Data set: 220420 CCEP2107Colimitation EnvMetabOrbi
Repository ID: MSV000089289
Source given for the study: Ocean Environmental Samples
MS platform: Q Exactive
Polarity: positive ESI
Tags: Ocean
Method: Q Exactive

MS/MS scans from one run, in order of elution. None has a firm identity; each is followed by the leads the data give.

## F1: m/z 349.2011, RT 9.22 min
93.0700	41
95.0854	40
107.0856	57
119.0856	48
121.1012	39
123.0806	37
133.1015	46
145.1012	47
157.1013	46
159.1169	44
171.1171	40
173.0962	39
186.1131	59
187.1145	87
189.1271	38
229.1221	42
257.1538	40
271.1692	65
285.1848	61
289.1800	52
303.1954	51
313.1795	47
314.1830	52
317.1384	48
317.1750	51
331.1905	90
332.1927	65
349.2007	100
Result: C20H29O5+; most likely C20H28O5 as [M+H]+. No structure assigned. Estimated probability 0.85.
Fragment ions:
  349.2007 precursor
  331.1905 C20H27O4+ (loss of H2O)
  317.1750 C19H25O4+ (loss of CH4O)
  313.1795 C20H25O3+ (loss of 2 H2O)
  303.1954 C19H27O3+ (loss of CH2O2)
  289.1800 C18H25O3+ (loss of C2H4O2)
  285.1848 C19H25O2+ (loss of CH2O2 + H2O)
  271.1692 C18H23O2+ (loss of C2H6O3)
  257.1538 C17H21O2+ (loss of C3H8O3)
  229.1221 C15H17O2+ (loss of C5H12O3)
  189.1271 C13H17O+ (loss of C7H12O4)
  173.0962 C12H13O+ (loss of C8H16O4)
  171.1171 C13H15+ (loss of C7H14O5)
  159.1169 C12H15+ (loss of C8H14O5)
  157.1013 C12H13+ (loss of C8H16O5)
  145.1012 C11H13+
  133.1015 C10H13+
  123.0806 C8H11O+
  121.1012 C9H13+
  119.0856 C9H11+
  107.0856 C8H11+
  95.0854 C7H11+
  93.0700 C7H9+

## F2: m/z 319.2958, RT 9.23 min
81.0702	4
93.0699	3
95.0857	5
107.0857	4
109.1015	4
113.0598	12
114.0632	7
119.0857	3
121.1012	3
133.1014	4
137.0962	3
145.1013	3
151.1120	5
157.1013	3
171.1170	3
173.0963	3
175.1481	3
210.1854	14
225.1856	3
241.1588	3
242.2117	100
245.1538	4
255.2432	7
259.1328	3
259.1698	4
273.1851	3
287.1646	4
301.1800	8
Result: By mass alone: 113.0598 C6H9O2+, 95.0857 C7H11+. Tentative formulas, best first: C17H39N2O3+ 0.11.

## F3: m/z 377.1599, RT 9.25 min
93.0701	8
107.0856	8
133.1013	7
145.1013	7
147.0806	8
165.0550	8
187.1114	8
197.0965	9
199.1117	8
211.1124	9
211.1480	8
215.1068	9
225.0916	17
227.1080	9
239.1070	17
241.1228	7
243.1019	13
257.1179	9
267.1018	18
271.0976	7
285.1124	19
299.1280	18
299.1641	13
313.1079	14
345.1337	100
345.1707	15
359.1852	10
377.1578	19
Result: C20H25O7+; most likely C20H24O7 as [M+H]+. No structure assigned. Estimated probability 0.89.
Fragment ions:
  377.1578 precursor
  345.1337 C19H21O6+ (loss of CH4O)
  313.1079 C18H17O5+ (loss of C2H8O2)
  299.1641 C19H23O3+ (loss of CH2O4)
  299.1280 C18H19O4+ (loss of C2H6O3)
  285.1124 C17H17O4+ (loss of C3H8O3)
  271.0976 C16H15O4+ (loss of C4H10O3)
  267.1018 C17H15O3+ (loss of C3H10O4)
  257.1179 C16H17O3+ (loss of C4H8O4)
  243.1019 C15H15O3+ (loss of C5H10O4)
  241.1228 C16H17O2+ (loss of C4H8O5)
  239.1070 C16H15O2+ (loss of C4H10O5)
  225.0916 C15H13O2+ (loss of C5H12O5)
  215.1068 C14H15O2+ (loss of C6H10O5)
  211.1480 C16H19+ (loss of C4H6O7)
  211.1124 C15H15O+ (loss of C5H10O6)
  199.1117 C14H15O+ (loss of C6H10O6)
  197.0965 C14H13O+ (loss of C6H12O6)
  187.1114 C13H15O+ (loss of C7H10O6)
  165.0550 C9H9O3+
  147.0806 C10H11O+
  145.1013 C11H13+
  133.1013 C10H13+
  107.0856 C8H11+
  93.0701 C7H9+

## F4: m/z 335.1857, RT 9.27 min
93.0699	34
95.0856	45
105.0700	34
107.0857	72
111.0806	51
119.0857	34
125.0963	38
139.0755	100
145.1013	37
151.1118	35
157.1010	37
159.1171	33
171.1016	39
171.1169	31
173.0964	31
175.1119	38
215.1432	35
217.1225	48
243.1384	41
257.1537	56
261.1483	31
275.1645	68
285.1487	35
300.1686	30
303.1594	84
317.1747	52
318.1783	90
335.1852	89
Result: C19H27O5+; most likely C19H26O5 as [M+H]+. No structure assigned. Estimated probability 0.71.
Fragment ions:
  335.1852 precursor
  317.1747 C19H25O4+ (loss of H2O)
  303.1594 C18H23O4+ (loss of CH4O)
  285.1487 C18H21O3+ (loss of CH6O2)
  275.1645 C17H23O3+ (loss of C2H4O2)
  261.1483 C16H21O3+ (loss of C3H6O2)
  257.1537 C17H21O2+ (loss of C2H6O3)
  243.1384 C16H19O2+ (loss of C3H8O3)
  217.1225 C14H17O2+ (loss of C5H10O3)
  215.1432 C15H19O+ (loss of C4H8O4)
  175.1119 C12H15O+ (loss of C7H12O4)
  173.0964 C12H13O+ (loss of C7H14O4)
  171.1169 C13H15+ (loss of C6H12O5)
  171.1016 C9H15O3+ (loss of C10H12O2)
  159.1171 C12H15+ (loss of C7H12O5)
  157.1010 C12H13+ (loss of C7H14O5)
  151.1118 C10H15O+ (loss of C9H12O4)
  145.1013 C11H13+ (loss of C8H14O5)
  139.0755 C8H11O2+ (loss of C11H16O3)
  125.0963 C8H13O+
  119.0857 C9H11+
  111.0806 C7H11O+
  107.0857 C8H11+
  105.0700 C8H9+
  95.0856 C7H11+
  93.0699 C7H9+

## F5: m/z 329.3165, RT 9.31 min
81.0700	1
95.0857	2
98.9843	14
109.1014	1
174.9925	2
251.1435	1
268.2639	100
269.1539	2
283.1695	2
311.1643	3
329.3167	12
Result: Tentatively N,N-dimethyl-3-(tetradecanoylamino)propan-1-amine oxide, CCCCCCCCCCCCCC(=O)NCCC[N+](C)(C)[O-] or a related isomer (C19H40N2O2, [M+H]+). Likely class: Fatty Acyls. Estimated probability 0.57.
Chance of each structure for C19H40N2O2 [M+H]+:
  N,N-dimethyl-3-(tetradecanoylamino)propan-1-amine oxide, CCCCCCCCCCCCCC(=O)NCCC[N+](C)(C)[O-]: 57%
  not listed: 43%
Fragment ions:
  329.3167 precursor
  268.2639 C17H34NO+ (loss of C2H7NO)

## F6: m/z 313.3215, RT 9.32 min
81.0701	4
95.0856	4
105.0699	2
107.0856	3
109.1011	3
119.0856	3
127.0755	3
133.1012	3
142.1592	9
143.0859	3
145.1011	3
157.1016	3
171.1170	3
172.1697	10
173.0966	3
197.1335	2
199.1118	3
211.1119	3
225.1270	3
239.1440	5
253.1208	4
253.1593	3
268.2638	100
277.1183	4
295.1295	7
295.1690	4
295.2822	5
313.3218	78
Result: Tentatively N-[3-(dimethylamino)propyl]tetradecanamide, CCCCCCCCCCCCCC(=O)NCCCN(C)C or a related isomer (C19H40N2O, [M+H]+). Likely class: Fatty Acyls. Estimated probability 0.59.
Chance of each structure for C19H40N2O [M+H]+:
  N-[3-(dimethylamino)propyl]tetradecanamide, CCCCCCCCCCCCCC(=O)NCCCN(C)C: 59%
  not listed: 41%
Fragment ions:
  313.3218 precursor
  268.2638 C17H34NO+ (loss of C2H7N)
  172.1697 C10H22NO+ (loss of C9H19N)
  142.1592 C9H20N+ (loss of C10H21NO)
  95.0856 C7H11+
  81.0701 C6H9+

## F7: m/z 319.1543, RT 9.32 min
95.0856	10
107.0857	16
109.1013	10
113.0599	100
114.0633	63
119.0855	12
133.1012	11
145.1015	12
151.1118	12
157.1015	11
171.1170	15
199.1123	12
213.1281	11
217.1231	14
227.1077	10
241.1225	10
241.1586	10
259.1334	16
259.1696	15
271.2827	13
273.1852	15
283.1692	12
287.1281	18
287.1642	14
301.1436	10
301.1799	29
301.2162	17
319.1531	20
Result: Best ion formula, uncertain: C18H23O5+. Estimated probability 0.77.
Fragment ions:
  319.1531 precursor
  301.1436 C18H21O4+ (loss of H2O)
  287.1281 C17H19O4+ (loss of CH4O)
  259.1334 C16H19O3+ (loss of C2H4O2)
  241.1586 C17H21O+ (loss of CH2O4)
  241.1225 C16H17O2+ (loss of C2H6O3)
  227.1077 C15H15O2+ (loss of C3H8O3)
  217.1231 C14H17O2+ (loss of C4H6O3)
  213.1281 C15H17O+ (loss of C3H6O4)
  199.1123 C14H15O+ (loss of C4H8O4)
  171.1170 C13H15+ (loss of C5H8O5)
  157.1015 C12H13+ (loss of C6H10O5)
  151.1118 C10H15O+ (loss of C8H8O4)
  145.1015 C11H13+ (loss of C7H10O5)
  133.1012 C10H13+ (loss of C8H10O5)
  119.0855 C9H11+
  113.0599 C6H9O2+
  109.1013 C8H13+
  107.0857 C8H11+
  95.0856 C7H11+

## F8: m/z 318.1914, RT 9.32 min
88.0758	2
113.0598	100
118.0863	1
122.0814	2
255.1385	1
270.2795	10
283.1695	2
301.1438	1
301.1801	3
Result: Best ion formula, uncertain: C15H28NO6+. Estimated probability 0.57.
Fragment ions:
  113.0598 C6H9O2+

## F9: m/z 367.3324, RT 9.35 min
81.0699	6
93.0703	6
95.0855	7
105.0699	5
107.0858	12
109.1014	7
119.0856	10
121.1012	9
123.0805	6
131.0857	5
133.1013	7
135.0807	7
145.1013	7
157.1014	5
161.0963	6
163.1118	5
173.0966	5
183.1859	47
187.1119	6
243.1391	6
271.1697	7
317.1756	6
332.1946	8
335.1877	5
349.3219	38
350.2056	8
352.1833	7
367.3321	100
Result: Ion formula C22H43N2O2+; adduct and structure open. This scan alone may not settle the call. Estimated probability 0.96.
Fragment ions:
  367.3321 precursor
  349.3219 C22H41N2O+ (loss of H2O)
  187.1119 C13H15O+ (loss of C9H28N2O)
  183.1859 C11H23N2+ (loss of C11H20O2)
  173.0966 C12H13O+ (loss of C10H30N2O)
  163.1118 C11H15O+
  161.0963 C11H13O+
  157.1014 C12H13+
  145.1013 C11H13+
  135.0807 C9H11O+
  133.1013 C10H13+
  131.0857 C10H11+
  123.0805 C8H11O+
  121.1012 C9H13+
  119.0856 C9H11+
  109.1014 C8H13+
  107.0858 C8H11+
  105.0699 C8H9+
  95.0855 C7H11+
  93.0703 C7H9+
  81.0699 C6H9+

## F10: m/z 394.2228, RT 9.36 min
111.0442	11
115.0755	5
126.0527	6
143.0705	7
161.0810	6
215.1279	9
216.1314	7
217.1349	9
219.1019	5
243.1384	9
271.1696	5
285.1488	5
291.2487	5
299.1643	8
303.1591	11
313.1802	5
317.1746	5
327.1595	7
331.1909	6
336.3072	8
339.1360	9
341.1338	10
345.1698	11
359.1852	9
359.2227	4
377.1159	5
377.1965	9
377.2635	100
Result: Best ion formula, uncertain: C21H32NO6+. Much of the strong signal is not assigned to this ion.

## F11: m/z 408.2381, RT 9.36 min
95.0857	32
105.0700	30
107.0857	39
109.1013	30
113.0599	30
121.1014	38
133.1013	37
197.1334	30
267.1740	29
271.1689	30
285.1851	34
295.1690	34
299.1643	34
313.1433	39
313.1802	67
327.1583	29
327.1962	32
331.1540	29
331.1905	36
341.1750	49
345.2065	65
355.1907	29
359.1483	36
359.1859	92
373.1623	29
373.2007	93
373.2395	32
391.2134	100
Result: Ion formula C22H34NO6+; adduct and structure open. Estimated probability 1.00.
Fragment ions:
  373.2007 C22H29O5+ (loss of H2O + NH3)
  359.1859 C21H27O5+ (loss of CH7NO)
  355.1907 C22H27O4+ (loss of 2 H2O + NH3)
  345.2065 C21H29O4+ (loss of CH5NO2)
  341.1750 C21H25O4+ (loss of CH9NO2)
  331.1905 C20H27O4+ (loss of C2H7NO2)
  331.1540 C19H23O5+ (loss of C3H11NO)
  327.1962 C21H27O3+ (loss of CH7NO3)
  313.1802 C20H25O3+ (loss of C2H9NO3)
  313.1433 C19H21O4+ (loss of C3H13NO2)
  299.1643 C19H23O3+ (loss of C3H11NO3)
  295.1690 C20H23O2+ (loss of C2H11NO4)
  285.1851 C19H25O2+ (loss of C3H9NO4)
  271.1689 C18H23O2+ (loss of C4H11NO4)
  267.1740 C19H23O+ (loss of C3H11NO5)
  197.1334 C15H17+
  133.1013 C10H13+
  121.1014 C9H13+
  113.0599 C6H9O2+
  109.1013 C8H13+
  107.0857 C8H11+
  105.0700 C8H9+
  95.0857 C7H11+

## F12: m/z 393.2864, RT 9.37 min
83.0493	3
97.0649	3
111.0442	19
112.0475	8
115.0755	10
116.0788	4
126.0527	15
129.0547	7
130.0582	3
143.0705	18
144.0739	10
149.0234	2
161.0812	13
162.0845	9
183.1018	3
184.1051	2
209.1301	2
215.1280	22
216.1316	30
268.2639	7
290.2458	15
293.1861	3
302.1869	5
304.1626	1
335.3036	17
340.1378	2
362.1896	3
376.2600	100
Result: Best ion formula, uncertain: C21H37N4O3+. Estimated probability 0.61.
Chance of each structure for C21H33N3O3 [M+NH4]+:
  CC(C)(C)C(=O)Nc1cc(NC(=O)C(C)(C)C)cc(NC(=O)C(C)(C)C)c1: 43%
  not listed: 57%
Fragment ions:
  376.2600 C21H34N3O3+ (loss of NH3)
  290.2458 C17H30N4+•
  268.2639 C17H34NO+ (loss of C4H3N3O2)
  143.0705 C7H11O3+
  129.0547 C6H9O3+
  115.0755 C6H11O2+
  111.0442 C6H7O2+

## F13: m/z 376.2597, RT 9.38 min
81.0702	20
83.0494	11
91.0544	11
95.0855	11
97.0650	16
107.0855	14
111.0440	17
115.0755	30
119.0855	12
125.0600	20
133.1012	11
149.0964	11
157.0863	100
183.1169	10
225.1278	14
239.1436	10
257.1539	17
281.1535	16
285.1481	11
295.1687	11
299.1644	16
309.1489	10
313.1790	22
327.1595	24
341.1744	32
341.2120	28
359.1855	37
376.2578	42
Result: C21H34N3O3+; most likely C21H33N3O3 as [M+H]+. No structure assigned. Likely class: Benzene and substituted derivatives. This scan alone may not settle the call. Estimated probability 0.92.
Chance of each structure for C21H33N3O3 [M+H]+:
  CC(C)(C)C(=O)Nc1cc(NC(=O)C(C)(C)C)cc(NC(=O)C(C)(C)C)c1: 15%
  not listed: 85%
Fragment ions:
  376.2578 precursor
  257.1539 C17H21O2+ (loss of C4H13N3O)
  183.1169 C14H15+ (loss of C7H19N3O3)
  157.0863 C8H13O3+
  149.0964 C10H13O+
  133.1012 C10H13+
  125.0600 C7H9O2+
  119.0855 C9H11+
  115.0755 C6H11O2+
  111.0440 C6H7O2+
  107.0855 C8H11+
  97.0650 C6H9O+
  95.0855 C7H11+
  91.0544 C7H7+
  83.0494 C5H7O+
  81.0702 C6H9+

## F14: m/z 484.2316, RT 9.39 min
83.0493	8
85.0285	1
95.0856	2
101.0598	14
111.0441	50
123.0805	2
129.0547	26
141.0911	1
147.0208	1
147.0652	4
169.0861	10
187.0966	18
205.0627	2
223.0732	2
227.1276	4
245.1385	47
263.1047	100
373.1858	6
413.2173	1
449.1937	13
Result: Losses from the precursor: H2O + NH3 to 449.1937. By mass alone: 169.0861 C9H13O3+, 129.0547 C6H9O3+, 111.0441 C6H7O2+, 101.0598 C5H9O2+, 83.0493 C5H7O+. Tentative formulas, best first: C20H39NO10P+ 0.12.

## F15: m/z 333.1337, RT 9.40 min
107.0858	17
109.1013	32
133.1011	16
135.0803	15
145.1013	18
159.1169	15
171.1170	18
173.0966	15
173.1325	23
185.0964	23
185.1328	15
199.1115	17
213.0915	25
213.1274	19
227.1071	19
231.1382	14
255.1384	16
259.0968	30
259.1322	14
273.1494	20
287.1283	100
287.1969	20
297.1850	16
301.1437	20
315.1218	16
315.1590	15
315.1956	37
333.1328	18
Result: C18H21O6+; most likely C18H20O6 as [M+H]+. No structure assigned. Estimated probability 0.84.
Fragment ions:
  333.1328 precursor
  287.1283 C17H19O4+ (loss of CH2O2)
  259.1322 C16H19O3+ (loss of C2H2O3)
  259.0968 C15H15O4+ (loss of C3H6O2)
  255.1384 C17H19O2+ (loss of CH2O4)
  231.1382 C15H19O2+ (loss of C3H2O4)
  227.1071 C15H15O2+ (loss of C3H6O4)
  213.1274 C15H17O+ (loss of C3H4O5)
  213.0915 C14H13O2+ (loss of C4H8O4)
  199.1115 C14H15O+ (loss of C4H6O5)
  185.1328 C14H17+ (loss of C4H4O6)
  185.0964 C13H13O+ (loss of C5H8O5)
  173.1325 C13H17+ (loss of C5H4O6)
  173.0966 C12H13O+ (loss of C6H8O5)
  171.1170 C13H15+ (loss of C5H6O6)
  159.1169 C12H15+ (loss of C6H6O6)
  145.1013 C11H13+ (loss of C7H8O6)
  135.0803 C9H11O+ (loss of C9H10O5)
  133.1011 C10H13+
  109.1013 C8H13+
  107.0858 C8H11+
